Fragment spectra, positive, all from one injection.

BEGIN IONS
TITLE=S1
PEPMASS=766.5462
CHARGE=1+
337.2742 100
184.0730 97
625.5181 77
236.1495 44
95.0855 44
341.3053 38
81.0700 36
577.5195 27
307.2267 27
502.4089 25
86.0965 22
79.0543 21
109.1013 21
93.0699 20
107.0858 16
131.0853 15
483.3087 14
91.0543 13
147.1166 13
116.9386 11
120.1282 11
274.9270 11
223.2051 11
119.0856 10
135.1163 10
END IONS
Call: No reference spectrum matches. No confident formula. Low-mass fragments fit 147.1166 C11H15+, 135.1163 C10H15+, 131.0853 C10H11+, 119.0856 C9H11+, 109.1013 C8H13+, 107.0858 C8H11+, 95.0855 C7H11+, 93.0699 C7H9+, 91.0543 C7H7+, 86.0965 C5H12N+, 81.0700 C6H9+, 79.0543 C6H7+. Retention 9.9 min.

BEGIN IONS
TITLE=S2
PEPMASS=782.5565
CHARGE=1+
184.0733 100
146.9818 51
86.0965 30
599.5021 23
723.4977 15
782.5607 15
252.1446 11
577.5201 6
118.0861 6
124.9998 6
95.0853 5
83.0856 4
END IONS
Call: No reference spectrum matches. No confident formula. Low-mass fragments fit 118.0861 C5H12NO2+, 86.0965 C5H12N+. Retention 9.9 min.

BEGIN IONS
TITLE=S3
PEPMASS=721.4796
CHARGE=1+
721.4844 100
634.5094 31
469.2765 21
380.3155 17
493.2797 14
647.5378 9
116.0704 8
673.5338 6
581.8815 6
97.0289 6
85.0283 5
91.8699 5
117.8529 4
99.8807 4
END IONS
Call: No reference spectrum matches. No confident formula. Low-mass fragments fit 116.0704 C5H10NO2+, 97.0289 C5H5O2+, 85.0283 C4H5O2+. Retention 9.9 min.

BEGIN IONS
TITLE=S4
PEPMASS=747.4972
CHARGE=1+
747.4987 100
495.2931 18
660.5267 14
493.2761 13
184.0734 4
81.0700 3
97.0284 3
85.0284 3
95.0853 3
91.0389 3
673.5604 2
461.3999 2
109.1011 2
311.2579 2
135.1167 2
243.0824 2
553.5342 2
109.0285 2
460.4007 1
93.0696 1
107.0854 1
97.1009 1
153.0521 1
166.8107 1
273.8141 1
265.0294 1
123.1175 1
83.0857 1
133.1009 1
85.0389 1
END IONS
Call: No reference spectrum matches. No confident formula. Low-mass fragments fit 135.1167 C10H15+, 133.1009 C10H13+, 109.1011 C8H13+, 109.0285 C6H5O2+, 107.0854 C8H11+, 97.1009 C7H13+, 97.0284 C5H5O2+, 95.0853 C7H11+, 93.0696 C7H9+, 91.0389 C3H7O3+, 85.0284 C4H5O2+, 83.0857 C6H11+, 81.0700 C6H9+. Retention 10.0 min.

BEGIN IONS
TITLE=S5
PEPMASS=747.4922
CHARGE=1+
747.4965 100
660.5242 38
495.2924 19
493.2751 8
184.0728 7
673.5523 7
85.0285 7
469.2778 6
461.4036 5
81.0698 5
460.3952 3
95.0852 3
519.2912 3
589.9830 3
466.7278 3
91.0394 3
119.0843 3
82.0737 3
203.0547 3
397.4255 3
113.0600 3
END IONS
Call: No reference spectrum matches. No confident formula. Low-mass fragments fit 113.0600 C6H9O2+, 95.0852 C7H11+, 91.0394 C3H7O3+, 85.0285 C4H5O2+, 81.0698 C6H9+. Retention 10.0 min.

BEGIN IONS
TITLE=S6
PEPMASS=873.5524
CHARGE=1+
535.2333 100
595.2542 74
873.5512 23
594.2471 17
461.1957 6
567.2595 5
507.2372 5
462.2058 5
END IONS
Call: Likely formula C54H72N4O6 ([M+H]+, ion C54H73N4O6+). Retention 10.1 min.
Candidates for C54H72N4O6 [M+H]+, with the chance of each: 30% CCC1=C(C)c2cc3[nH]c(cc4nc(c5c6[nH]c(cc1n2)c(C)c6C(=O)C5C(=O)OC)C(CCC(=O)OCC=C(C)CCCC(C)CCCC(C)CCCC(C)C)C4C)c(C)c3C=O; 5% C=CC1=C(C)C2=NC1=CC1=NC(=CC3=C(C)C4=C(O)C(O)(C(=O)OC)C(=C5NC(=C2)CC5CCC(=O)OCC=C(C)CCCC(C)CCCC(C)CCCC(C)C)C4=N3)C(CC)=C1C; 65% not listed
Fragment ions: 873.5512: precursor; 595.2542: C34H35N4O6+; 594.2471: C34H34N4O6+•; 567.2595: C33H35N4O5+; 535.2333: C32H31N4O4+; 507.2372: C31H31N4O3+; 462.2058: C31H28NO3+

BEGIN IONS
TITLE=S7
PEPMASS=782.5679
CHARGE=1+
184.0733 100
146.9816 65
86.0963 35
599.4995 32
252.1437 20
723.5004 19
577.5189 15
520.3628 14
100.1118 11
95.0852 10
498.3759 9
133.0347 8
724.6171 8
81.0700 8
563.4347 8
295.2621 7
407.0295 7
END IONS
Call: Best ion formula, uncertain: C42H82NNaO8P+. Retention 10.1 min.
Fragment ions: 599.4995: C37H68NaO4+; 295.2621: C19H35O2+; 146.9816: C2H5NaO4P+; 100.1118: C6H14N+; 95.0852: C7H11+; 86.0963: C5H12N+; 81.0700: C6H9+

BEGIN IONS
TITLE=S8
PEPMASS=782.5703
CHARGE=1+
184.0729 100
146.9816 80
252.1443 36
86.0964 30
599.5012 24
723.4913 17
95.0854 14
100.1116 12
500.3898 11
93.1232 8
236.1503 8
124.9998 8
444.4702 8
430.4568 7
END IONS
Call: Best ion formula, uncertain: C42H82NNaO8P+. Retention 10.1 min.
Fragment ions: 723.4913: C39H73NaO8P+; 146.9816: C2H5NaO4P+; 100.1116: C6H14N+; 95.0854: C7H11+; 86.0964: C5H12N+

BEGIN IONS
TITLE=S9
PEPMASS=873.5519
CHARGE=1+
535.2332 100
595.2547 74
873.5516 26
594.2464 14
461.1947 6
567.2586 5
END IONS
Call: Likely formula C54H72N4O6 ([M+H]+, ion C54H73N4O6+). Likely class: Tetrapyrroles and derivatives. Retention 10.1 min.
Candidates for C54H72N4O6 [M+H]+, with the chance of each: 30% CCC1=C(C)c2cc3[nH]c(cc4nc(c5c6[nH]c(cc1n2)c(C)c6C(=O)C5C(=O)OC)C(CCC(=O)OCC=C(C)CCCC(C)CCCC(C)CCCC(C)C)C4C)c(C)c3C=O; 5% C=CC1=C(C)C2=NC1=CC1=NC(=CC3=C(C)C4=C(O)C(O)(C(=O)OC)C(=C5NC(=C2)CC5CCC(=O)OCC=C(C)CCCC(C)CCCC(C)CCCC(C)C)C4=N3)C(CC)=C1C; 65% not listed
Fragment ions: 873.5516: precursor; 595.2547: C34H35N4O6+; 594.2464: C34H34N4O6+•; 567.2586: C33H35N4O5+; 535.2332: C32H31N4O4+; 461.1947: C28H29O6+

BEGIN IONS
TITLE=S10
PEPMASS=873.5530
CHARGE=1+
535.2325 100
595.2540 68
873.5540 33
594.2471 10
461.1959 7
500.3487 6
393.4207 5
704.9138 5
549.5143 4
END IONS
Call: Likely formula C54H72N4O6 ([M+H]+, ion C54H73N4O6+). Likely class: Tetrapyrroles and derivatives. Retention 10.2 min.
Candidates for C54H72N4O6 [M+H]+, with the chance of each: 30% CCC1=C(C)c2cc3[nH]c(cc4nc(c5c6[nH]c(cc1n2)c(C)c6C(=O)C5C(=O)OC)C(CCC(=O)OCC=C(C)CCCC(C)CCCC(C)CCCC(C)C)C4C)c(C)c3C=O; 5% C=CC1=C(C)C2=NC1=CC1=NC(=CC3=C(C)C4=C(O)C(O)(C(=O)OC)C(=C5NC(=C2)CC5CCC(=O)OCC=C(C)CCCC(C)CCCC(C)CCCC(C)C)C4=N3)C(CC)=C1C; 65% not listed
Fragment ions: 873.5540: precursor; 595.2540: C34H35N4O6+; 549.5143: C38H65N2+; 535.2325: C32H31N4O4+; 500.3487: C29H46N3O4+; 393.4207: C26H53N2+

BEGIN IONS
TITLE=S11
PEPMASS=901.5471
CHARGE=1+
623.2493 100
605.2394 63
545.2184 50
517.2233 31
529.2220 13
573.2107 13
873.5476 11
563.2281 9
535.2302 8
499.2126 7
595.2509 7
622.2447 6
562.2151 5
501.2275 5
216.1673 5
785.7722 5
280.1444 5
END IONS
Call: Best ion formula, uncertain: C55H73N4O7+. Retention 10.3 min.
Candidates for C55H72N4O7 [M+H]+, with the chance of each: 43% C=Cc1c(C)c2cc3nc(c4c5[nH]c(cc6nc(cc1[nH]2)C(C=O)=C6CC)c(C)c5C(=O)C4(O)C(=O)OC)C(CCC(=O)OCC=C(C)CCCC(C)CCCC(C)CCCC(C)C)C3C; 57% not listed
Fragment ions: 623.2493: C35H35N4O7+; 605.2394: C35H33N4O6+; 563.2281: C33H31N4O5+; 545.2184: C33H29N4O4+; 280.1444: C17H18N3O+

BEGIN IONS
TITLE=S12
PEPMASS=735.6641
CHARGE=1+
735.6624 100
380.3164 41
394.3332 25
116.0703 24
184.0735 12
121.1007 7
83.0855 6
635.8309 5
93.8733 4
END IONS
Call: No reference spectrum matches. No confident formula. Low-mass fragments fit 121.1007 C9H13+, 116.0703 C5H10NO2+, 83.0855 C6H11+. Retention 10.4 min.

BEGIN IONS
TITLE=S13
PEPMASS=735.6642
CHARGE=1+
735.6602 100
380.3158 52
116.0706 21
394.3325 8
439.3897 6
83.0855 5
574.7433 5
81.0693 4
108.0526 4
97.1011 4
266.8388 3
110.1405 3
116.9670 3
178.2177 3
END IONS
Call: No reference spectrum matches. No confident formula. Low-mass fragments fit 116.0706 C5H10NO2+, 97.1011 C7H13+, 83.0855 C6H11+, 81.0693 C6H9+. Retention 10.5 min.

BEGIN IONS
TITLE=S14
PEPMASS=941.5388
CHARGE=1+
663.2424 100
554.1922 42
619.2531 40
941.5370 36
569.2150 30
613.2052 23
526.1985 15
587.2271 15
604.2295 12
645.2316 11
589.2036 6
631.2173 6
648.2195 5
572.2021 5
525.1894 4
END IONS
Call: Likely formula C55H74N4O8 ([M+Na]+, ion C55H74N4NaO8+). Another ion of the same compound would help confirm this. Retention 10.5 min.
Fragment ions: 941.5370: precursor; 645.2316: C35H34N4NaO7+; 631.2173: C34H32N4NaO7+; 613.2052: C34H30N4NaO6+; 604.2295: C35H35NNaO7+; 589.2036: C32H30N4NaO6+

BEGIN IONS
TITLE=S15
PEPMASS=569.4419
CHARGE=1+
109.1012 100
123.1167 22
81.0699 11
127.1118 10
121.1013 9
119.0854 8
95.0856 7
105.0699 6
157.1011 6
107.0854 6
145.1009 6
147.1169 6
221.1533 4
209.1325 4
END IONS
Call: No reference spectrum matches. Ranked ion formulas (unconfirmed): C33H61O7+ 0.80. If right, neutral C33H60O7, [M+H]+. Under C33H61O7+: fragment formulas: 221.1533 C14H21O2+, 209.1325 C16H17+, 157.1011 C12H13+, 147.1169 C11H15+, 145.1009 C11H13+, 127.1118 C8H15O+, 123.1167 C9H15+, 121.1013 C9H13+, 119.0854 C9H11+, 109.1012 C8H13+, 107.0854 C8H11+, 105.0699 C8H9+, 95.0856 C7H11+, 81.0699 C6H9+. Retention 10.6 min.

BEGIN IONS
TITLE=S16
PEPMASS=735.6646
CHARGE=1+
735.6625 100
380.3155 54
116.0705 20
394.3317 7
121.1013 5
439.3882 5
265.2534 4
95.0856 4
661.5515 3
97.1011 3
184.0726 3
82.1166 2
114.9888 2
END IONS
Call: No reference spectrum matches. No confident formula. Low-mass fragments fit 121.1013 C9H13+, 116.0705 C5H10NO2+, 97.1011 C7H13+, 95.0856 C7H11+. Retention 10.6 min.

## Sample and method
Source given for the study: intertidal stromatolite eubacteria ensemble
Instrument: Q Exactive
Preparation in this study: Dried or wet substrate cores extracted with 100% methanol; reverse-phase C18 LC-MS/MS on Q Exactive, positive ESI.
Extract: methanol (100%)
Core depth: bottom
Time: day 1
Setting: Inflow of pool
Method: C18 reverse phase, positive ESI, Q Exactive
Material: stromatolite substrate core
Title: South African (Nov 2018) and San Diego (Jan 2019) stromatolites tissue/substrate only ESI+
